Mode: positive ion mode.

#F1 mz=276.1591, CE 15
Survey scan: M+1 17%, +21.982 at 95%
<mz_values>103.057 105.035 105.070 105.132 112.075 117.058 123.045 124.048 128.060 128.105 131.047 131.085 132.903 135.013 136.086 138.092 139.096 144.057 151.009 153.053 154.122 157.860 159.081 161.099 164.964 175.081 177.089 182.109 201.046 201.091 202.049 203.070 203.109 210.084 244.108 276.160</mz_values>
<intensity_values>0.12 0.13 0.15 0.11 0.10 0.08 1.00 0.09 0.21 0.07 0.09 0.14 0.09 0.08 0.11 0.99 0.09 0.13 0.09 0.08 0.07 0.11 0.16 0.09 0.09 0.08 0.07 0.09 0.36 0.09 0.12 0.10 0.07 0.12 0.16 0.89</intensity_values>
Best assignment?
Ion formula probably C16H22NO3+. (p = 0.90). Elutes at 386 s.
Assigned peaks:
- 276.160 C16H22NO3+ (precursor)
- 203.070 C12H11O3+ (C4H11N lost)
- 201.091 C13H13O2+ (C3H9NO lost)
- 159.081 C11H11O+
- 154.122 C9H16NO+
- 153.053 C8H9O3+
- 138.092 C8H12NO+
- 131.085 C10H11+
- 123.045 C7H7O2+
- 112.075 C6H10NO+
- 105.070 C8H9+
- 105.035 C7H5O+

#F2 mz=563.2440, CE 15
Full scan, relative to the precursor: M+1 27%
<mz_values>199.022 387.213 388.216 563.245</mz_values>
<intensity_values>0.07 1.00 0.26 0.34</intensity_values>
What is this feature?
Ion C27H40NaO11+, likely [M+Na]+ of C27H40O11; structure open. A better scan would help confirm this. (p = 0.90). Elutes at 377 s.
Assigned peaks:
- 563.245 C27H40NaO11+ (precursor)
- 387.213 C21H32NaO5+
Chance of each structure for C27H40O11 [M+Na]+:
- Tetrahydroaldosterone-3-glucuronide, CC12CCC(OC3OC(C(=O)O)C(O)C(O)C3O)CC1CCC1C2C2CC3(C(O)O2)C(C(=O)CO)CCC13 0.40
- CC12CCC(O)CC1CCC1C2C(=O)CC2(C)C1CCC2(O)C(=O)COC1OC(C(=O)O)C(O)C(O)C1O 0.09
- other 0.51

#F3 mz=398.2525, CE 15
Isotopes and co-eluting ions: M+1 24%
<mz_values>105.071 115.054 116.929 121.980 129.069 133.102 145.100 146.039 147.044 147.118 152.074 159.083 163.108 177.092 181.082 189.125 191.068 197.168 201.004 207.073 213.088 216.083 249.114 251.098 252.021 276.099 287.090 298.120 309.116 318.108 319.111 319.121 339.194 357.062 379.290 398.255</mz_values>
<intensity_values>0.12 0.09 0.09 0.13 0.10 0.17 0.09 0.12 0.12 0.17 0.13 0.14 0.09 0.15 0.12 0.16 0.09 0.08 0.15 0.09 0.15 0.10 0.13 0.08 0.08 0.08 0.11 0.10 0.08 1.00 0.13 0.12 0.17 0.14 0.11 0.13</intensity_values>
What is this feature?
Ion formula probably C21H36NO6+. This spectrum alone may not be enough to confirm it. Much of the strong signal is not assigned to this ion. Elutes at 381 s.

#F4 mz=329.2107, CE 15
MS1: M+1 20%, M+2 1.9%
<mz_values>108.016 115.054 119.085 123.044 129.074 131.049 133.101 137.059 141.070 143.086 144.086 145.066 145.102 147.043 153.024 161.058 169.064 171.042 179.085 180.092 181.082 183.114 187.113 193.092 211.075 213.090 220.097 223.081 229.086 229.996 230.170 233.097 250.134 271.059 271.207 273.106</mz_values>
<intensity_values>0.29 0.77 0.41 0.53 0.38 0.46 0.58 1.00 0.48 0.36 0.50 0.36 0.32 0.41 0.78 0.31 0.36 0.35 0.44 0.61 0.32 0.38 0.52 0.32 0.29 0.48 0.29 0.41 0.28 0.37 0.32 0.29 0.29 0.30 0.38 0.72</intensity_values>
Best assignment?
Ion formula probably C21H29O3+. Elutes at 380 s.

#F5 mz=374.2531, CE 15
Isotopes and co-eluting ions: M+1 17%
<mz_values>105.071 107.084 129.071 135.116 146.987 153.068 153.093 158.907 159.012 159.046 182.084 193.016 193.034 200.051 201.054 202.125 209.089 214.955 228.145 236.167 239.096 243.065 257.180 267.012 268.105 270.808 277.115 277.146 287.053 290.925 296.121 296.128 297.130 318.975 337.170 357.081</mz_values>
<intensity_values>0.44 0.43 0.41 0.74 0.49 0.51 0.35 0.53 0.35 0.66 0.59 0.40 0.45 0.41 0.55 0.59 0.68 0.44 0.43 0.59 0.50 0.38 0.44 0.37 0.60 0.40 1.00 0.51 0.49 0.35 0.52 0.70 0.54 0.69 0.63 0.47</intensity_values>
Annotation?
Ion formula probably C19H36NO6+. Another ion of the same compound would help confirm this. Much of the strong signal is not assigned to this ion. Elutes at 375 s.

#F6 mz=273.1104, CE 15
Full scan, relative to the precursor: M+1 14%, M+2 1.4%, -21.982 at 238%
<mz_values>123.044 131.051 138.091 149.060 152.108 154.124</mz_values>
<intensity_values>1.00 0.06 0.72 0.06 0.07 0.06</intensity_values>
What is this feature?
Ion C14H18NaO4+, likely [M+Na]+ of C14H18O4; structure open. Another ion of the same compound would help confirm this. (p = 0.74). Elutes at 384 s.
Assigned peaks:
- 149.060 C9H9O2+
- 123.044 C7H7O2+

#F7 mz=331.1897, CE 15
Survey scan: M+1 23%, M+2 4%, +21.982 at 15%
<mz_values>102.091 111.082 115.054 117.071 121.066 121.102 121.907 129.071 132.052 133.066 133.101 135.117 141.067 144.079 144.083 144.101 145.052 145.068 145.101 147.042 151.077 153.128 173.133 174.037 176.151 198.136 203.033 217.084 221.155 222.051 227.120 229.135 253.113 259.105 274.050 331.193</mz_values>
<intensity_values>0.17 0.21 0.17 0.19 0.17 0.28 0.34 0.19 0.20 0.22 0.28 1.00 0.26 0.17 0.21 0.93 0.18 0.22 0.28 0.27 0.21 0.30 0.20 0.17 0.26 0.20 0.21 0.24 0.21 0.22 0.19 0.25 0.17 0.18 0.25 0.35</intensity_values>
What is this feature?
Ion formula probably C20H27O4+. Elutes at 383 s.

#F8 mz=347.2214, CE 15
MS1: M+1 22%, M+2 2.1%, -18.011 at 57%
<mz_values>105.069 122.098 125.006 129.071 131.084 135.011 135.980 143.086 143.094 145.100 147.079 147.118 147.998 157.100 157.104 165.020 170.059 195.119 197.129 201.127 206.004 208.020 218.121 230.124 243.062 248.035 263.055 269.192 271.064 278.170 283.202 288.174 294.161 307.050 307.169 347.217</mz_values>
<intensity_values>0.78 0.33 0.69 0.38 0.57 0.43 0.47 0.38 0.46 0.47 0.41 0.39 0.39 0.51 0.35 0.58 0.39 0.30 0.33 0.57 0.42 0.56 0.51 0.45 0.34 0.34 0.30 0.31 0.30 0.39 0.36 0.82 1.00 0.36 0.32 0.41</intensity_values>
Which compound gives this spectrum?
The ion is C21H31O4+. Much of the strong signal is not assigned to this ion. Elutes at 379 s.

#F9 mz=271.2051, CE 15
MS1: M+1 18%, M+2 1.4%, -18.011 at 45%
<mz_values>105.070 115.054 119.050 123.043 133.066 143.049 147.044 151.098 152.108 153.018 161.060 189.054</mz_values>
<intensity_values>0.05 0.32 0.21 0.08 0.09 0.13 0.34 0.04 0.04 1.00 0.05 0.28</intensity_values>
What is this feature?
The ion is C19H27O+. Possibly formed in the source. Much of the strong signal is not assigned to this ion. Elutes at 389 s.

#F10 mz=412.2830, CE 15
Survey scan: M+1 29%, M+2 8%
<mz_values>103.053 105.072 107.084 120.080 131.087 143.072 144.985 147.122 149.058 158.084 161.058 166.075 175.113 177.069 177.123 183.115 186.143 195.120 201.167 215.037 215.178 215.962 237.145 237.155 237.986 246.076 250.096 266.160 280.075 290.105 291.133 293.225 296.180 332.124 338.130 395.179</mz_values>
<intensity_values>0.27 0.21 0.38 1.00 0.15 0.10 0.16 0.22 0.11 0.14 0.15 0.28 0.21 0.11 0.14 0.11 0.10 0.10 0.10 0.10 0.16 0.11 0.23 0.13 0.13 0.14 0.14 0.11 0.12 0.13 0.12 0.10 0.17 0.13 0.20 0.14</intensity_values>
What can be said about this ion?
Ion formula probably C26H38NO3+. A better scan would help confirm this. Much of the strong signal is not assigned to this ion. Elutes at 384 s.

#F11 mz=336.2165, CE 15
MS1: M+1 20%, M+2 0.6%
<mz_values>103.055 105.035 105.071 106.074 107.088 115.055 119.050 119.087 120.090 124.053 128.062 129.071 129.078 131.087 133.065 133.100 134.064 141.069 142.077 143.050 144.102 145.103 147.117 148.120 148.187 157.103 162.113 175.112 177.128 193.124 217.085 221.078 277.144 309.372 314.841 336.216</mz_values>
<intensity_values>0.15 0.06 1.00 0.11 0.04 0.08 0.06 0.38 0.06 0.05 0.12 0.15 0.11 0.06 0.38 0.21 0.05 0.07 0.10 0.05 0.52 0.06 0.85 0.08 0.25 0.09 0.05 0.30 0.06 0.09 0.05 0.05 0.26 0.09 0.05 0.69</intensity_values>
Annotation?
Ion C19H30NO4+, likely [M+H]+ of C19H29NO4; structure open. (p = 0.75). Elutes at 387 s.
Assigned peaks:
- 336.216 C19H30NO4+ (precursor)
- 277.144 C16H21O4+ (C3H9N lost)
- 193.124 C12H17O2+
- 177.128 C12H17O+
- 175.112 C12H15O+
- 162.113 C7H16NO3+
- 157.103 C12H13+
- 147.117 C11H15+
- 144.102 C7H14NO2+
- 143.050 C10H7O+
- 141.069 C11H9+
- 133.100 C10H13+
- 133.065 C9H9O+
- 131.087 C10H11+
- 129.071 C10H9+
- 119.087 C9H11+
- 119.050 C8H7O+
- 115.055 C9H7+
- 105.071 C8H9+
- 105.035 C7H5O+
- 103.055 C8H7+

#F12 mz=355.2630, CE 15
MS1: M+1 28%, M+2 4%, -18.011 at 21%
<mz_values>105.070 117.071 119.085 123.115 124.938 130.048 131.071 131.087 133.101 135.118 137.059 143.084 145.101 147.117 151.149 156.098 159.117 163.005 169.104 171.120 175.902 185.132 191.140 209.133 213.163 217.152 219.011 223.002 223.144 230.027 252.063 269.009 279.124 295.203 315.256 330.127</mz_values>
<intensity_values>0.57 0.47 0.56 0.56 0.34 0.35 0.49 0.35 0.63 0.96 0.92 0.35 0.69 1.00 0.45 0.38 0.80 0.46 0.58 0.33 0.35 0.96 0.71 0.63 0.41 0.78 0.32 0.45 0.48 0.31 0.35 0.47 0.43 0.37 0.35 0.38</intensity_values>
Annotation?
Ion formula probably C24H35O2+. Much of the strong signal is not assigned to this ion. Elutes at 389 s.

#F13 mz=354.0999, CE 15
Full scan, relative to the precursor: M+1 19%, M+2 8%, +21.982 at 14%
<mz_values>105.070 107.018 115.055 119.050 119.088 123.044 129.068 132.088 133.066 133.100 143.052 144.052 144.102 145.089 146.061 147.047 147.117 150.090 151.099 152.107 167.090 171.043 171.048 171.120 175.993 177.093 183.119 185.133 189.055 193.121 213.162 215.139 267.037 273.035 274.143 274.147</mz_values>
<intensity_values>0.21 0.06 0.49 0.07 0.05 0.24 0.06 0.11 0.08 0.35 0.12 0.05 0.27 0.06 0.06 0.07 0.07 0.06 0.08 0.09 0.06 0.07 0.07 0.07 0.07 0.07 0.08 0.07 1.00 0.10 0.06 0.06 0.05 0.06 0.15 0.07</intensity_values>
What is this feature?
Ion C16H20NO6S+, likely [M+H]+ of C16H19NO6S; structure open. A better scan would help confirm this. (p = 0.88). Elutes at 380 s.
Assigned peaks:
- 274.143 C16H20NO3+ (SO3 lost)
- 189.055 C11H9O3+
- 185.133 C14H17+
- 177.093 C11H13O2+
- 171.048 C8H11O2S+
- 167.090 C10H15S+
- 152.107 C9H14NO+
- 147.117 C11H15+
- 147.047 C6H11O2S+
- 146.061 C9H8NO+
- 144.102 C7H14NO2+
- 143.052 C7H11OS+
- 133.100 C10H13+
- 133.066 C9H9O+
- 123.044 C7H7O2+
- 119.088 C6H15S+
- 119.050 C8H7O+
- 115.055 C9H7+
- 105.070 C8H9+

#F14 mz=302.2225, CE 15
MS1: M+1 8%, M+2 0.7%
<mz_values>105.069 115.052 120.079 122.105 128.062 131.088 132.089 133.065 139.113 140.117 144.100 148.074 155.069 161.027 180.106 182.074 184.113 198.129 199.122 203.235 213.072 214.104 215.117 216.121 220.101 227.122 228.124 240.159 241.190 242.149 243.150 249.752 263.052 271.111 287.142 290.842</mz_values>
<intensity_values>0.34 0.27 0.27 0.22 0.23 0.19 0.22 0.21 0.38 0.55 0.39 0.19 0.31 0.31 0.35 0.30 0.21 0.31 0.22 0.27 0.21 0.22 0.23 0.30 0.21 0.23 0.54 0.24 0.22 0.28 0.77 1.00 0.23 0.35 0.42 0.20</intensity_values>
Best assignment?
Losses from the precursor: C3H9N to 243.150. Low-mass fragments fit 139.113 C9H15O+. No formula scored well. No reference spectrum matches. Elutes at 372 s.

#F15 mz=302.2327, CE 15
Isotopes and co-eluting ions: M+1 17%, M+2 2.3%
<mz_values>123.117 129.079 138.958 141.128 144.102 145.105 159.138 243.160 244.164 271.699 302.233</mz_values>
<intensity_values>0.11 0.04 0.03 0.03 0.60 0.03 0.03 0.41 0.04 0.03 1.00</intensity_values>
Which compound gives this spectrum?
Probably CAR 9:0, C16H31NO4, as [M+H]+. (p = 0.78). Elutes at 391 s.
Assigned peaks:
- 302.233 C16H32NO4+ (precursor)
- 243.160 C13H23O4+ (C3H9N lost)
- 159.138 C9H19O2+
- 144.102 C7H14NO2+
- 141.128 C9H17O+
- 123.117 C9H15+

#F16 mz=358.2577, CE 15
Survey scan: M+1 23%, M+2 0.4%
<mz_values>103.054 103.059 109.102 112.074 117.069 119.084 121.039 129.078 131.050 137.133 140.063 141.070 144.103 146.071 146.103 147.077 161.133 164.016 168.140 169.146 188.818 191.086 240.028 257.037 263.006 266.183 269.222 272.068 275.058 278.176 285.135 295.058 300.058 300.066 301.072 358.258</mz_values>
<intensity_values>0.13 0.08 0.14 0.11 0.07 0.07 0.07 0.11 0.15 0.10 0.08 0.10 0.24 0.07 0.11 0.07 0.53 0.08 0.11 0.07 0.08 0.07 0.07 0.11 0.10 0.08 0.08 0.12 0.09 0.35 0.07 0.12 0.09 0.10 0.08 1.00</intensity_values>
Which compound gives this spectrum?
Low-mass fragments fit 168.140 C10H18NO+, 161.133 C12H17+, 141.070 C11H9+, 137.133 C10H17+, 109.102 C8H13+. Candidate ion formulas, none certain: C19H36NO5+ (score 0.49, explains 57%). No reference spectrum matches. Elutes at 376 s.

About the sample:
Instrument: Waters SYNAPT G2-S
